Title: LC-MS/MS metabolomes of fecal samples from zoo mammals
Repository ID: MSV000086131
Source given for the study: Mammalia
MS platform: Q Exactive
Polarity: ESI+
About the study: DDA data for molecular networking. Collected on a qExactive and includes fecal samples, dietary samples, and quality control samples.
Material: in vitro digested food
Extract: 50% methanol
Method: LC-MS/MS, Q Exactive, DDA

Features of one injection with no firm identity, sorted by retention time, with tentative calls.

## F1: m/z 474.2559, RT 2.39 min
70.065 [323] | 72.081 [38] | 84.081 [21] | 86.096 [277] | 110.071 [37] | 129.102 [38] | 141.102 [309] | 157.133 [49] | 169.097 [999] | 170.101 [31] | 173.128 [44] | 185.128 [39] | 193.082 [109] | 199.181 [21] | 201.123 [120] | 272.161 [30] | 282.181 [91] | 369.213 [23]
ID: C20H36N5O8+; most likely C20H35N5O8 as [M+H]+. No structure assigned. A better scan would help confirm this. Estimated probability 0.72.
Peaks:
282.181 C14H24N3O3+
201.123 C9H17N2O3+
193.082 C6H13N2O5+
173.128 C8H17N2O2+
169.097 C8H13N2O2+
157.133 C8H17N2O+
141.102 C7H13N2O+
86.096 C5H12N+
70.065 C4H8N+

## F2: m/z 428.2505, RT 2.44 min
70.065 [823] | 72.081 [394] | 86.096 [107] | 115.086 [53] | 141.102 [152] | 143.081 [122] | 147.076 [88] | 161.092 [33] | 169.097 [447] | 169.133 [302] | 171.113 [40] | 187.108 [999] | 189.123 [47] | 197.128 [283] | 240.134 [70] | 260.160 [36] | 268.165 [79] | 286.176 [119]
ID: C19H34N5O6+; most likely C19H33N5O6 as [M+H]+. No structure assigned. Estimated probability 0.79.
Peaks:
286.176 C13H24N3O4+
268.165 C13H22N3O3+
240.134 C11H18N3O3+
197.128 C10H17N2O2+
189.123 C8H17N2O3+
187.108 C8H15N2O3+
171.113 C8H15N2O2+
169.133 C9H17N2O+
169.097 C8H13N2O2+
147.076 C5H11N2O3+
143.081 C6H11N2O2+
141.102 C7H13N2O+
115.086 C5H11N2O+
86.096 C5H12N+
72.081 C4H10N+
70.065 C4H8N+

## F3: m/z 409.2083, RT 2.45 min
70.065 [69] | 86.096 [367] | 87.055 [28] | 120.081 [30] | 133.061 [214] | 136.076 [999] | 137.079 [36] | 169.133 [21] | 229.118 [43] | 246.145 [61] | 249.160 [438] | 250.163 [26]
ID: [M+H]+ of C19H28N4O6; a weak lead is Leu-Tyr-Asn, CC(C)CC(N)C(=O)NC(Cc1ccc(O)cc1)C(=O)NC(CC(N)=O)C(=O)O or something close to it. Estimated probability 0.52.
Peaks:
249.160 C14H21N2O2+
246.145 C10H20N3O4+
229.118 C10H17N2O4+
136.076 C8H10NO+
133.061 C4H9N2O3+
86.096 C5H12N+
70.065 C4H8N+

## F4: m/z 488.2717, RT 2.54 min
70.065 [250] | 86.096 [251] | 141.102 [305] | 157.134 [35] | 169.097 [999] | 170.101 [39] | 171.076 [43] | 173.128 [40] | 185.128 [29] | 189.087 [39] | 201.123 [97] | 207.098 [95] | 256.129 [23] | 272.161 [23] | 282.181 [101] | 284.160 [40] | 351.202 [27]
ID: C21H38N5O8+; most likely C21H37N5O8 as [M+H]+. No structure assigned. A better scan would help confirm this. Estimated probability 0.93.
Peaks:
284.160 C13H22N3O4+
282.181 C14H24N3O3+
207.098 C7H15N2O5+
201.123 C9H17N2O3+
173.128 C8H17N2O2+
171.076 C7H11N2O3+
169.097 C8H13N2O2+
141.102 C7H13N2O+
86.096 C5H12N+
70.065 C4H8N+

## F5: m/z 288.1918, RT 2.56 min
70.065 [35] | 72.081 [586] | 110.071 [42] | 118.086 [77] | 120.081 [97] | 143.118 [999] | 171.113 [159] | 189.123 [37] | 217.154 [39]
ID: [M+H]+ of C13H25N3O4; probably Ala-Val-Val, CC(N)C(=O)NC(C(=O)NC(C(=O)O)C(C)C)C(C)C or a near isomer. Class: Polypeptides. Estimated probability 0.70.
Peaks:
171.113 C8H15N2O2+
143.118 C7H15N2O+
120.081 C8H10N+
118.086 C5H12NO2+
110.071 C5H8N3+
72.081 C4H10N+
Chance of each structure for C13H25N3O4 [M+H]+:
0.70 Ala-Val-Val, CC(N)C(=O)NC(C(=O)NC(C(=O)O)C(C)C)C(C)C
0.30 none of these

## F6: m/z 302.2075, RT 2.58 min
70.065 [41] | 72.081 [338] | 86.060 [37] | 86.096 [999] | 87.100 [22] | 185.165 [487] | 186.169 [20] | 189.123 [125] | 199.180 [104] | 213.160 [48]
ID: [M+H]+ of C14H27N3O4; a weak lead is Ile-Val-Ala, CCC(C)C(N)C(=O)NC(C(=O)NC(C)C(=O)O)C(C)C or something close to it. Estimated probability 0.51.
Peaks:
213.160 C11H21N2O2+ (loss of C3H7NO2)
199.180 C11H23N2O+
189.123 C8H17N2O3+
185.165 C10H21N2O+
86.096 C5H12N+
72.081 C4H10N+
70.065 C4H8N+
Chance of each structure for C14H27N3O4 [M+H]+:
0.24 Ile-Val-Ala, CCC(C)C(N)C(=O)NC(C(=O)NC(C)C(=O)O)C(C)C
0.04 Val-Ile-Ala, CCC(C)C(NC(=O)C(N)C(C)C)C(=O)NC(C)C(=O)O
0.03 Leu-Val-Ala, CC(C)CC(N)C(=O)NC(C(=O)NC(C)C(=O)O)C(C)C
0.69 none of these

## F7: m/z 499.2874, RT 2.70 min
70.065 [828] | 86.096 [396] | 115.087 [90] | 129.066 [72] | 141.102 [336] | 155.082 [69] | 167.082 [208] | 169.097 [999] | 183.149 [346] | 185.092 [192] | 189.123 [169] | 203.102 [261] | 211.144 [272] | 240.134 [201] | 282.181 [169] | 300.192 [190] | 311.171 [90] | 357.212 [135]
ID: C22H39N6O7+; most likely C22H38N6O7 as [M+H]+. No structure assigned. Estimated probability 0.70.
Peaks:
357.212 C16H29N4O5+
311.171 C14H23N4O4+
300.192 C14H26N3O4+
282.181 C14H24N3O3+
240.134 C11H18N3O3+
211.144 C11H19N2O2+
203.102 C8H15N2O4+
189.123 C8H17N2O3+
185.092 C8H13N2O3+
183.149 C10H19N2O+
169.097 C8H13N2O2+
167.082 C8H11N2O2+
155.082 C7H11N2O2+
141.102 C7H13N2O+
129.066 C5H9N2O2+
115.087 C5H11N2O+
86.096 C5H12N+
70.065 C4H8N+

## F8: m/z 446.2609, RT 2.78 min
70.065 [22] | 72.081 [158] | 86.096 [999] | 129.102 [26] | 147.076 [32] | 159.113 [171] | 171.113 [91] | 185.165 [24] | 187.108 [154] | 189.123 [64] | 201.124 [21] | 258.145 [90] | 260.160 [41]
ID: Best ion formula, uncertain: C19H36N5O7+. Estimated probability 0.74.
Peaks:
260.160 C11H22N3O4+
258.145 C11H20N3O4+
189.123 C8H17N2O3+
187.108 C8H15N2O3+
171.113 C8H15N2O2+
159.113 C7H15N2O2+
86.096 C5H12N+
72.081 C4H10N+

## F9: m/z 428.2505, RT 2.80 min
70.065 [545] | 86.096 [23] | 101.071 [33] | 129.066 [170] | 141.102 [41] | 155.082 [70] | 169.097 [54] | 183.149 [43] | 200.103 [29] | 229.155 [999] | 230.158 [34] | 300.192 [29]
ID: C19H34N5O6+; most likely C19H33N5O6 as [M+H]+. No structure assigned. Estimated probability 0.77.
Peaks:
229.155 C11H21N2O3+
183.149 C10H19N2O+
169.097 C8H13N2O2+
155.082 C7H11N2O2+
141.102 C7H13N2O+
129.066 C5H9N2O2+
70.065 C4H8N+
Chance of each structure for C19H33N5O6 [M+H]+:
0.05 CCC(C)C(NC(=O)C1CCCN1C(=O)C(CCC(N)=O)NC(=O)C(C)N)C(=O)O (in silico)
0.04 CCC(C)C(NC(=O)C1CCCN1C(=O)C(C)NC(=O)C(N)CCC(N)=O)C(=O)O (in silico)
0.03 CC(C)CC(NC(=O)C1CCCN1C(=O)C(C)NC(=O)C(N)CCC(N)=O)C(=O)O (in silico)
0.88 none of these

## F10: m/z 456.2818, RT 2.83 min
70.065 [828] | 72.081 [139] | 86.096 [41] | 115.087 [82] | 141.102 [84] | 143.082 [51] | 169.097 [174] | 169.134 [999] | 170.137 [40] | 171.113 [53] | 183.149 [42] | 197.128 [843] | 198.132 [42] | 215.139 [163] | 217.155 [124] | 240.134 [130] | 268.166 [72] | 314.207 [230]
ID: [M+H]+ of C21H37N5O6; a weak lead is CC(N)C(=O)NC(C)C(=O)N1CCCC1C(=O)NC(C(=O)NC(C(=O)O)C(C)C)C(C)C or something close to it. Class: Polypeptides. Estimated probability 0.60.
Peaks:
314.207 C15H28N3O4+
268.166 C13H22N3O3+
240.134 C11H18N3O3+
217.155 C10H21N2O3+
215.139 C10H19N2O3+
197.128 C10H17N2O2+
183.149 C10H19N2O+
171.113 C8H15N2O2+
169.134 C9H17N2O+
169.097 C8H13N2O2+
143.082 C6H11N2O2+
141.102 C7H13N2O+
115.087 C5H11N2O+
86.096 C5H12N+
72.081 C4H10N+
70.065 C4H8N+
Chance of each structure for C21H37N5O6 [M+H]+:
0.60 CC(N)C(=O)NC(C)C(=O)N1CCCC1C(=O)NC(C(=O)NC(C(=O)O)C(C)C)C(C)C
0.40 none of these

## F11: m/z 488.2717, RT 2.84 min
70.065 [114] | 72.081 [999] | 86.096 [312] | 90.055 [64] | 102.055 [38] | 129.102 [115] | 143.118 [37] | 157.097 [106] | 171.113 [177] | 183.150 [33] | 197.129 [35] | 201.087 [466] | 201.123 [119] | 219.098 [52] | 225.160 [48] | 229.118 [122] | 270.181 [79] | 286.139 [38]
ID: Best ion formula, uncertain: C21H38N5O8+. Estimated probability 0.55.
Peaks:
270.181 C13H24N3O3+
229.118 C10H17N2O4+
225.160 C12H21N2O2+
219.098 C8H15N2O5+
201.123 C9H17N2O3+
201.087 C8H13N2O4+
171.113 C8H15N2O2+
157.097 C7H13N2O2+
129.102 C6H13N2O+
90.055 C3H8NO2+
86.096 C5H12N+
72.081 C4H10N+
70.065 C4H8N+

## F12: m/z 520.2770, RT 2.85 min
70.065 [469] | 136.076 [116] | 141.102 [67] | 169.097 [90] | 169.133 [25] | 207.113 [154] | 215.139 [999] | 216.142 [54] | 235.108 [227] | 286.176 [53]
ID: Best ion formula, uncertain: C25H38N5O7+. Estimated probability 0.75.
Peaks:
286.176 C13H24N3O4+
235.108 C12H15N2O3+
215.139 C10H19N2O3+
207.113 C11H15N2O2+
169.097 C8H13N2O2+
141.102 C7H13N2O+
136.076 C8H10NO+
70.065 C4H8N+

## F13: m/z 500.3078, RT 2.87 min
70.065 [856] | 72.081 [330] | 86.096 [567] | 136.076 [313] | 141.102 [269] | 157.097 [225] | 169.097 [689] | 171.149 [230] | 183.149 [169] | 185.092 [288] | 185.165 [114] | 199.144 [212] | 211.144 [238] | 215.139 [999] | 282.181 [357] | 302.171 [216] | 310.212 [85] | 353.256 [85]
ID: C23H42N5O7+; most likely C23H41N5O7 as [M+H]+. No structure assigned. Estimated probability 0.72.
Peaks:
353.256 C18H33N4O3+
310.212 C16H28N3O3+
302.171 C13H24N3O5+
282.181 C14H24N3O3+
215.139 C10H19N2O3+
211.144 C11H19N2O2+
199.144 C10H19N2O2+
185.165 C10H21N2O+
185.092 C8H13N2O3+
183.149 C10H19N2O+
171.149 C9H19N2O+
169.097 C8H13N2O2+
157.097 C7H13N2O2+
141.102 C7H13N2O+
136.076 C8H10NO+
86.096 C5H12N+
72.081 C4H10N+
70.065 C4H8N+

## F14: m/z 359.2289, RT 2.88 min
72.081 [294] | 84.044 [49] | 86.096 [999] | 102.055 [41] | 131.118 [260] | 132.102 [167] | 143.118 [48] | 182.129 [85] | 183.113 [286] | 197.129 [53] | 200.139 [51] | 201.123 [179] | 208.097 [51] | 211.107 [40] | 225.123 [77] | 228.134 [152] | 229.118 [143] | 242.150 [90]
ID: [M+H]+ of C16H30N4O5; a weak lead is Ile-Gln-Val, CCC(C)C(N)C(=O)NC(CCC(N)=O)C(=O)NC(C(=O)O)C(C)C or something close to it. Estimated probability 0.52.
Peaks:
242.150 C11H20N3O3+
229.118 C10H17N2O4+
228.134 C10H18N3O3+
225.123 C11H17N2O3+
201.123 C9H17N2O3+
200.139 C9H18N3O2+
197.129 C10H17N2O2+
183.113 C9H15N2O2+
182.129 C9H16N3O+
143.118 C7H15N2O+
132.102 C6H14NO2+
131.118 C6H15N2O+
102.055 C4H8NO2+
86.096 C5H12N+
84.044 C4H6NO+
72.081 C4H10N+
Chance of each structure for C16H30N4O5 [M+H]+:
0.38 Ile-Gln-Val, CCC(C)C(N)C(=O)NC(CCC(N)=O)C(=O)NC(C(=O)O)C(C)C
0.11 Leu-Gln-Val, CC(C)CC(N)C(=O)NC(CCC(N)=O)C(=O)NC(C(=O)O)C(C)C
0.51 none of these

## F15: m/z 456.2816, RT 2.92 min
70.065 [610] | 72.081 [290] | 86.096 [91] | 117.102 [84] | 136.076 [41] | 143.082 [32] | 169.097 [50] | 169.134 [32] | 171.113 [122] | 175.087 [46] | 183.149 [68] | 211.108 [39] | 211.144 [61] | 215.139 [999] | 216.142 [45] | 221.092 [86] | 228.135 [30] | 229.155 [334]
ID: [M+H]+ of C21H37N5O6; a weak lead is CC(N)C(=O)NC(C)C(=O)N1CCCC1C(=O)NC(C(=O)NC(C(=O)O)C(C)C)C(C)C or something close to it. Estimated probability 0.50.
Peaks:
229.155 C11H21N2O3+
221.092 C11H13N2O3+
215.139 C10H19N2O3+
211.144 C11H19N2O2+
183.149 C10H19N2O+
175.087 C10H11N2O+
171.113 C8H15N2O2+
169.097 C8H13N2O2+
136.076 C8H10NO+
117.102 C5H13N2O+
86.096 C5H12N+
72.081 C4H10N+
70.065 C4H8N+
